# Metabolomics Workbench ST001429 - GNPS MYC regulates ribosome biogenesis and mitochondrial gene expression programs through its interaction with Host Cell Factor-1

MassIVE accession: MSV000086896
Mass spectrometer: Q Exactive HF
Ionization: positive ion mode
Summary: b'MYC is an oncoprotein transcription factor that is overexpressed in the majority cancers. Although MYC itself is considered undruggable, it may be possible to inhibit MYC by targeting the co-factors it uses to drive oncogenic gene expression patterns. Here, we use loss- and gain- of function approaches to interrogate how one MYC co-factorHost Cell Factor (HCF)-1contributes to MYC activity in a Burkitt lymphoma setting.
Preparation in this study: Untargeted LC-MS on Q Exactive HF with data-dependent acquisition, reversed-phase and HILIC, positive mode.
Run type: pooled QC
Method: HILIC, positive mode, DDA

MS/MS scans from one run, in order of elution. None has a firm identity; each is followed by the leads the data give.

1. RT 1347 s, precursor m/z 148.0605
strong (>30%): 84.0444 [C4H6NO+ (loss of CH2O2 + H2O)]
medium (5-30%): 67.9247 69.9649 102.0552 [C4H8NO2+ (loss of CH2O2)] 130.0502 [C5H8NO3+ (loss of H2O)] 130.9675
Result: Likely glutamic acid, NC(CCC(=O)O)C(=O)O or a close isomer (C5H9NO4, [M+H]+). Class: Carboxylic acids and derivatives.
Structure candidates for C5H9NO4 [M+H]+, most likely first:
- glutamic acid, NC(CCC(=O)O)C(=O)O 47%
- other 53%

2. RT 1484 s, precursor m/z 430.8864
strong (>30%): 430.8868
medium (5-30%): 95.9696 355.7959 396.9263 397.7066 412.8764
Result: Reads as inorganic or metal-containing ion.

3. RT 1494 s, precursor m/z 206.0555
strong (>30%): 146.9818 [C2H5NaO4P+ (loss of C3H9N)] 206.0554 [C5H14NNaO4P+ precursor]
medium (5-30%): 86.0965 [C5H12N+ (loss of H2NaO4P)] 87.9306 117.8454 118.8677 145.0716
Result: [M+Na]+ of C5H14NO4P; best candidate, uncertain: Phosphocholine, C[N+](C)(C)CCOP(=O)([O-])O. Class: Organic phosphonic acids and derivatives.
Structure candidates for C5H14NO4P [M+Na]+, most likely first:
- Phosphocholine, C[N+](C)(C)CCOP(=O)([O-])O 62%
- [(1R)-1-hydroxy-2-(trimethylamino)ethyl]phosphonate, C[N+](C)(C)CC(O)P(=O)([O-])O 3%
- other 35%
